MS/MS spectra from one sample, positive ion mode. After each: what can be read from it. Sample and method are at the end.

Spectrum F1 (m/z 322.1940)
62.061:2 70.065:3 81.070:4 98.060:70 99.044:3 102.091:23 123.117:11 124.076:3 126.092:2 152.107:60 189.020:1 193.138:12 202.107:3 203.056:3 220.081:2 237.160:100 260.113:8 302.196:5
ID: Fragments with one fitting formula: 152.107 C9H14NO+, 123.117 C9H15+, 102.091 C5H12NO+, 98.060 C5H8NO+. Elutes at 151 s.

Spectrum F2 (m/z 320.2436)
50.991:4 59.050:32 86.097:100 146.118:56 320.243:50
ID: Tentative composition C16H34NO5+. This ion alone may not settle the call. (p = 0.66). Elutes at 152 s.
Fragment ions: m/z 320.243 precursor; m/z 146.118 C7H16NO2+; m/z 86.097 C5H12N+; m/z 59.050 C3H7O+

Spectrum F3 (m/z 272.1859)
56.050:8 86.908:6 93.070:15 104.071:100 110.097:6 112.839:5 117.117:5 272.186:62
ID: C14H26NO4+; most likely C14H25NO4 as [M+H]+. No structure assigned. (p = 0.71). Elutes at 156 s.
Fragment ions: m/z 272.186 precursor; m/z 110.097 C7H12N+; m/z 104.071 C4H10NO2+; m/z 93.070 C7H9+; m/z 56.050 C3H6N+

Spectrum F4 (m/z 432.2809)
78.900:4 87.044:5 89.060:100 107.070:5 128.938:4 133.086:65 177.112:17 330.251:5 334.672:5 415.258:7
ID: Likely Nonaethylene glycol, OCCOCCOCCOCCOCCOCCOCCOCCOCCO (C18H38O10, [M+NH4]+). (p = 0.87). Elutes at 158 s.
Structure candidates for C18H38O10 [M+NH4]+, most likely first: Nonaethylene glycol, OCCOCCOCCOCCOCCOCCOCCOCCOCCO, p=0.87; none of these, p=0.13
Fragment ions: m/z 177.112 C8H17O4+ (piece *CCOCCOCCOCCO); m/z 133.086 C6H13O3+ (piece *CCOCCOCCO); m/z 107.070 C4H11O3+ (piece *OCCOCCO); m/z 89.060 C4H9O2+ (piece *CCOCCO); m/z 87.044 C4H7O2+

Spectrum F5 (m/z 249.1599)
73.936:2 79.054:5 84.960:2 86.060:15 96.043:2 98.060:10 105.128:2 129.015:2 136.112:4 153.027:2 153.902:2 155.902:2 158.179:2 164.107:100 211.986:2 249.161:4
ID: C14H21N2O2+; most likely C14H20N2O2 as [M+H]+. No structure assigned. (p = 0.84). Elutes at 160 s.
Fragment ions: m/z 249.161 precursor; m/z 164.107 C10H14NO+ (C4H7NO lost); m/z 98.060 C5H8NO+; m/z 86.060 C4H8NO+; m/z 79.054 C6H7+

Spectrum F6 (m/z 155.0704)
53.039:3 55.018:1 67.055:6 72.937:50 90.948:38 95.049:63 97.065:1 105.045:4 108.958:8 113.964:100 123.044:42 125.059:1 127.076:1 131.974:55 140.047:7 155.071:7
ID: Composition C8H11O3+; not identified further. May be an in-source fragment. Much of the strong signal is not assigned to this ion. Elutes at 161 s.

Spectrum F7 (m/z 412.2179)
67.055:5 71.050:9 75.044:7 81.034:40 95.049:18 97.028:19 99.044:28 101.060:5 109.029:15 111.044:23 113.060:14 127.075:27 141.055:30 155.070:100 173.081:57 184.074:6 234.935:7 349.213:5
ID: C17H34NO10+; most likely C17H30O10 as [M+NH4]+. No structure assigned. (p = 0.86). Elutes at 164 s.
Fragment ions: m/z 173.081 C8H13O4+; m/z 155.070 C8H11O3+; m/z 141.055 C7H9O3+; m/z 127.075 C7H11O2+; m/z 113.060 C6H9O2+; m/z 111.044 C6H7O2+; m/z 109.029 C6H5O2+; m/z 101.060 C5H9O2+; m/z 99.044 C5H7O2+; m/z 97.028 C5H5O2+; m/z 95.049 C6H7O+; m/z 81.034 C5H5O+; m/z 75.044 C3H7O2+; m/z 71.050 C4H7O+; m/z 67.055 C5H7+

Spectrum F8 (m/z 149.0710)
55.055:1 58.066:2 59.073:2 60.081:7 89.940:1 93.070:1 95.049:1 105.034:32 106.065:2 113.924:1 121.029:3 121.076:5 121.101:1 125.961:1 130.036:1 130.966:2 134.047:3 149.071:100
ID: C8H9N2O+; most likely C8H8N2O as [M+H]+. No structure assigned. (p = 0.89). Elutes at 168 s.
Structure candidates for C8H8N2O [M+H]+, most likely first: 5-methyl-1,3-dihydrobenzimidazol-2-one, Cc1ccc2[nH]c(=O)[nH]c2c1, p=0.28; 4-methyl-1,3-dihydrobenzimidazol-2-one, Cc1cccc2[nH]c(=O)[nH]c12, p=0.05; none of these, p=0.67
Fragment ions: m/z 149.071 precursor; m/z 121.076 C7H9N2+ (CO lost); m/z 106.065 C7H8N+ (HNCO lost); m/z 105.034 C7H5O+ (CH4N2 lost)

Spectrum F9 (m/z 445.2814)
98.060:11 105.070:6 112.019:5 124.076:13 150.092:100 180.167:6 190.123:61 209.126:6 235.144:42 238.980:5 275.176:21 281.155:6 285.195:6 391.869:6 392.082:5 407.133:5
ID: Ranked ion formulas (unconfirmed): C24H37N4O4+ (68% of fragment height). Top candidate: [M+H]+ of C24H36N4O4. Assuming C24H37N4O4+: main product ions: 285.195 C18H25N2O+, 275.176 C16H23N2O2+, 235.144 C13H19N2O2+, 190.123 C12H16NO+, 150.092 C9H12NO+, 124.076 C7H10NO+, 105.070 C8H9+, 98.060 C5H8NO+. Elutes at 169 s.

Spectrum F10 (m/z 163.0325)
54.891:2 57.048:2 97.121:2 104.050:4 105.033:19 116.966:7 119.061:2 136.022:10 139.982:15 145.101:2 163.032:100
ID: Losses from the precursor: HCN to 136.022. Fragments with one fitting formula: 104.050 C7H6N+. Elutes at 177 s.

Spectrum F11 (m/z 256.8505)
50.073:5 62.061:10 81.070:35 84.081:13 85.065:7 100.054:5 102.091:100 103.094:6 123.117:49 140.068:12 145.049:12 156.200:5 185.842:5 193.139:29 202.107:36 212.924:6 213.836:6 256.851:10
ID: Unknown. Elutes at 178 s.

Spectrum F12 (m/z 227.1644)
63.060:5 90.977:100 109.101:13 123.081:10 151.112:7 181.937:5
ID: Composition C13H23O3+; not identified further. This scan alone may not settle the call. Much of the strong signal is not assigned to this ion. Elutes at 182 s.

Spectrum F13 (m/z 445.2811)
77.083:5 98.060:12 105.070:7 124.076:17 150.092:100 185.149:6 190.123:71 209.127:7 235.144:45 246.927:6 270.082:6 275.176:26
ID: Tentative composition C24H37N4O4+. This ion alone may not settle the call. (p = 0.67). Elutes at 191 s.
Fragment ions: m/z 275.176 C16H23N2O2+; m/z 235.144 C13H19N2O2+; m/z 190.123 C12H16NO+; m/z 150.092 C9H12NO+; m/z 124.076 C7H10NO+; m/z 105.070 C8H9+; m/z 98.060 C5H8NO+

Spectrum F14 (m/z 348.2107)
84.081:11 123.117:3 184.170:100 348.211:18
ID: C19H30N3OS+; most likely C19H29N3OS as [M+H]+. No structure assigned. (p = 0.81). Elutes at 198 s.
Fragment ions: m/z 348.211 precursor; m/z 184.170 C11H22NO+; m/z 84.081 C5H10N+

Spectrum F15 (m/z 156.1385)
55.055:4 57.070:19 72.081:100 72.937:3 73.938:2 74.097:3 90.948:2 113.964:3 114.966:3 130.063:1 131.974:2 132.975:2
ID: C9H18NO+; most likely C9H17NO as [M+H]+. No structure assigned. (p = 0.72). Elutes at 200 s.
Fragment ions: m/z 72.081 C4H10N+ (C5H8O lost); m/z 57.070 C4H9+ (C5H9NO lost)

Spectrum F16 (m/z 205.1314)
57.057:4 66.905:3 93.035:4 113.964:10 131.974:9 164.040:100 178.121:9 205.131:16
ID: Tentative composition C10H18N2NaO+. Much of the strong signal is not assigned to this ion. Elutes at 203 s.

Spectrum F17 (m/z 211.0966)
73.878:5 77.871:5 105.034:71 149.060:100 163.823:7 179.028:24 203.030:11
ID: C11H15O4+; most likely C11H14O4 as [M+H]+. No structure assigned. (p = 0.87). Elutes at 205 s.
Structure candidates for C11H14O4 [M+H]+, most likely first: 2-(2-Hydroxyethoxy)ethyl benzoate, O=C(OCCOCCO)c1ccccc1, p=0.46; 2-(methoxymethoxy)ethyl benzoate, COCOCCOC(=O)c1ccccc1, p=0.07; none of these, p=0.47
Fragment ions: m/z 149.060 C9H9O2+ (C2H6O2 lost); m/z 105.034 C7H5O+

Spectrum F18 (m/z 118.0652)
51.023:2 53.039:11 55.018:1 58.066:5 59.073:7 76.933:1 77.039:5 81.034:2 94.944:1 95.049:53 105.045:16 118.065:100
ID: Tentative composition C8H8N+. Elutes at 206 s.

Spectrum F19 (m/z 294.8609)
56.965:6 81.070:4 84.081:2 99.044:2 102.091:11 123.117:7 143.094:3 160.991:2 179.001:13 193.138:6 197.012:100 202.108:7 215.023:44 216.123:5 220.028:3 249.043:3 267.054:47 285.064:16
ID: Unknown. Elutes at 206 s.

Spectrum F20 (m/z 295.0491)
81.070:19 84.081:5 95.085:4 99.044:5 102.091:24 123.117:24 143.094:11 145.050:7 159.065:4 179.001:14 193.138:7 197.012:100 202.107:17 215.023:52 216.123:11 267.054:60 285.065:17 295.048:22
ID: Reads as metal adduct ion. This scan alone may not settle the call. (p = 0.82). Elutes at 208 s.

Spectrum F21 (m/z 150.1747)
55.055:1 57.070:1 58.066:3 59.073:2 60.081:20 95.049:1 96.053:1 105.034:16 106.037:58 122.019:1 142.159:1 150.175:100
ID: No annotation. Elutes at 208 s.

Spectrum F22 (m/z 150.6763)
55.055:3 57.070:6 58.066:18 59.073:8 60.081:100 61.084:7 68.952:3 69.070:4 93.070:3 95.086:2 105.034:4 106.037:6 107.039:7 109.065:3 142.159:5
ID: Unassigned. Elutes at 209 s.

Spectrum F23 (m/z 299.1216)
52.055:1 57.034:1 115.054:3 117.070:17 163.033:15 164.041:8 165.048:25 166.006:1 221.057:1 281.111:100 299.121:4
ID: [M+H]+ of C17H18N2OS; best candidate, uncertain: Cc1ccc2nc(SCC(C)(O)c3ccccc3)[nH]c2c1. Class: Benzimidazoles. (p = 0.62). Elutes at 220 s.
Structure candidates for C17H18N2OS [M+H]+, most likely first: Cc1ccc2nc(SCC(C)(O)c3ccccc3)[nH]c2c1, p=0.62; none of these, p=0.38
Fragment ions: m/z 299.121 precursor; m/z 281.111 C17H17N2S+ (H2O lost); m/z 165.048 C8H9N2S+; m/z 163.033 C8H7N2S+; m/z 117.070 C9H9+

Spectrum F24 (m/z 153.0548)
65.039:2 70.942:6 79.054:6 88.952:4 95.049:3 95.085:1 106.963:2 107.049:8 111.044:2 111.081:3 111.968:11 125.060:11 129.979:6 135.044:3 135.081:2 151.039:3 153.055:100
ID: Composition C8H9O3+; not identified further. Elutes at 222 s.

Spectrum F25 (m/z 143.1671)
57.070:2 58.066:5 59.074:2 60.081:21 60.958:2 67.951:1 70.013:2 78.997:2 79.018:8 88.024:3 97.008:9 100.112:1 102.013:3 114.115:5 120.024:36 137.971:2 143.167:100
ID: No annotation. Elutes at 232 s.

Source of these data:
Source given for the study: environmental samples
MS platform: Q Exactive
Sample: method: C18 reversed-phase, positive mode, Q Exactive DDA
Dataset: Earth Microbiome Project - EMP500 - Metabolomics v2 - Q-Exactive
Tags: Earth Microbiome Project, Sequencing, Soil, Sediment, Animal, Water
